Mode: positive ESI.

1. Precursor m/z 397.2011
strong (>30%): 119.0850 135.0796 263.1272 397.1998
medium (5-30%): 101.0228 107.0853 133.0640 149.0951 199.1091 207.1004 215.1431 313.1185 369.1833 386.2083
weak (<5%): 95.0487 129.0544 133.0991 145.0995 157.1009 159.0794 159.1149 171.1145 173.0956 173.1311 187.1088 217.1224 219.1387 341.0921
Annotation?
Ion formula probably C24H29O5+. Estimated probability 0.58. Eluted at 66 s.
Ranked candidates for C24H30O6 [M+H-H2O]+: Dimethyldibenzylidene sorbitol, Cc1ccc(C2OC3COC(c4ccc(C)c(C)c4)OC3C(C(O)CO)O2)cc1C 0.10; Cc1cc(C)cc(C2OC3COC(c4cc(C)cc(C)c4)OC3C(C(O)CO)O2)c1 0.03; not listed 0.87
Peaks: 397.1998: C24H29O5+ (precursor); 263.1272: C15H19O4+; 219.1387: C14H19O2+; 217.1224: C14H17O2+; 215.1431: C15H19O+; 207.1004: C12H15O3+; 173.1311: C13H17+; 173.0956: C12H13O+; 159.0794: C11H11O+; 157.1009: C12H13+; 149.0951: C10H13O+; 135.0796: C9H11O+; 133.0640: C9H9O+; 129.0544: C6H9O3+; 119.0850: C9H11+; 107.0853: C8H11+; 101.0228: C4H5O3+; 95.0487: C6H7O+

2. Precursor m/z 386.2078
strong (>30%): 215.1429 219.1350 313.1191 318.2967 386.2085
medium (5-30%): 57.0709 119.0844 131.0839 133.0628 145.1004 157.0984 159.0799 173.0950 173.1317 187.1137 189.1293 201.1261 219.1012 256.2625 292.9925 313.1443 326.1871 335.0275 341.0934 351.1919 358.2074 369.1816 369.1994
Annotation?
Ion formula probably C21H28N3O4+. A better scan would help confirm this. Estimated probability 0.72. Eluted at 66 s.
Peaks: 386.2085: C21H28N3O4+ (precursor); 369.1816: C21H25N2O4+ loss of NH3; 326.1871: C19H24N3O2+ loss of C2H4O2; 313.1443: C19H21O4+ loss of C2H7N3; 313.1191: C17H17N2O4+ loss of C4H11N; 219.1350: C9H19N2O4+; 219.1012: C13H15O3+; 215.1429: C15H19O+; 173.1317: C13H17+; 159.0799: C11H11O+; 157.0984: C7H13N2O2+; 145.1004: C11H13+; 119.0844: C9H11+; 57.0709: C4H9+

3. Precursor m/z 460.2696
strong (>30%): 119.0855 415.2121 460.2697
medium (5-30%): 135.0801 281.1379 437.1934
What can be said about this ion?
Ion formula probably C26H38NO6+. Estimated probability 0.59. Eluted at 46 s.
Peaks: 460.2697: C26H38NO6+ (precursor); 415.2121: C24H31O6+ loss of C2H7N; 281.1379: C15H21O5+; 135.0801: C9H11O+; 119.0855: C9H11+

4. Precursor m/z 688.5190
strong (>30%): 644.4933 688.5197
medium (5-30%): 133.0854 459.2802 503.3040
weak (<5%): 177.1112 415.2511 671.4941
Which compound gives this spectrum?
Ion formula probably C34H74NO12+. A better scan would help confirm this. Eluted at 95 s.

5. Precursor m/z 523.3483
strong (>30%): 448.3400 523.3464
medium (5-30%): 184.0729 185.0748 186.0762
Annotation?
Ion formula probably C25H52N2O7P+. A better scan would help confirm this. Eluted at 73 s.

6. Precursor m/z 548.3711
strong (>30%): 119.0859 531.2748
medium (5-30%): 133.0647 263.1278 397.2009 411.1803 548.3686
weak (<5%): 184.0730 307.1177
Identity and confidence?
The ion is C28H55NO7P+. Much of the strong signal is not assigned to this ion. Eluted at 125 s.

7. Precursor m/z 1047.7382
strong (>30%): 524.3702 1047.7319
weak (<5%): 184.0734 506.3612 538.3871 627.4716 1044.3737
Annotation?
The ion is C52H109N2O14P2+. Eluted at 148 s.

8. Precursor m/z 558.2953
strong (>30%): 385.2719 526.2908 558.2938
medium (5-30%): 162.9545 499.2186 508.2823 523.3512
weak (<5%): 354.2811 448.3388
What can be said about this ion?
Ion formula probably C26H50KNO7P+. Another ion of the same compound would help confirm this. Estimated probability 0.68. Eluted at 73 s.
Peaks: 558.2938: C26H50KNO7P+ (precursor); 508.2823: C22H48KNO7P+ loss of C4H2; 499.2186: C23H41KO7P+ loss of C3H9N; 162.9545: C2H5KO4P+

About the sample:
Species: Mus musculus
Preparation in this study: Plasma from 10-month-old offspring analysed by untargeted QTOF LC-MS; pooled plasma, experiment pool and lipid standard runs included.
This injection: time: 10 months; treatment: maternal Western diet plus BPA; material: plasma
Title: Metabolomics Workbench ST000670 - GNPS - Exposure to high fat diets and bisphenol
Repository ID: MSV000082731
